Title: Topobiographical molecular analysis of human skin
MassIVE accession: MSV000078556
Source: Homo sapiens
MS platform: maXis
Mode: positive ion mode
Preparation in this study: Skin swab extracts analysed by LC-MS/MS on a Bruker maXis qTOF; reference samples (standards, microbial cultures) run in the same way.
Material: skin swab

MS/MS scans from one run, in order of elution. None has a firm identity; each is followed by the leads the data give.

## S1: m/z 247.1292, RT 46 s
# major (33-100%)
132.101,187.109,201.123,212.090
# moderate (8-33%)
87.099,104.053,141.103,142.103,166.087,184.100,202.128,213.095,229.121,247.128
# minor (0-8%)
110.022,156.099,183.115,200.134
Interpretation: Precursor loses H2O + NH3 to 212.090, CH2O2 to 201.123, C2H4O2 to 187.109. Tentatively aspartylleucine, CC(C)CC(NC(=O)C(N)CC(=O)O)C(=O)O or a related isomer (C10H18N2O5, [M+H]+).
Structure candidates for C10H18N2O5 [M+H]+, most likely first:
  0.58 aspartylleucine, CC(C)CC(NC(=O)C(N)CC(=O)O)C(=O)O
  0.11 Asp-Ile, CCC(C)C(NC(=O)C(N)CC(=O)O)C(=O)O
  0.31 other

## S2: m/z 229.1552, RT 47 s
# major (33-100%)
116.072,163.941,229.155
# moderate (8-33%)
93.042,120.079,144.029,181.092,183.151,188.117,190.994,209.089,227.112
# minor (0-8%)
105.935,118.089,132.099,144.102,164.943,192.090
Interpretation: Precursor loses CH2O2 to 183.151. Tentative composition C11H21N2O3+.

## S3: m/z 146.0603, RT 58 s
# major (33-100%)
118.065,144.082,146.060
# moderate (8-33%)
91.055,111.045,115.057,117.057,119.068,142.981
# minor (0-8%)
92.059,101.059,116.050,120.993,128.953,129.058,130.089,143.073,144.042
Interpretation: Precursor loses CO to 118.065. Tentative composition C9H8NO+. This scan alone may not settle the call.
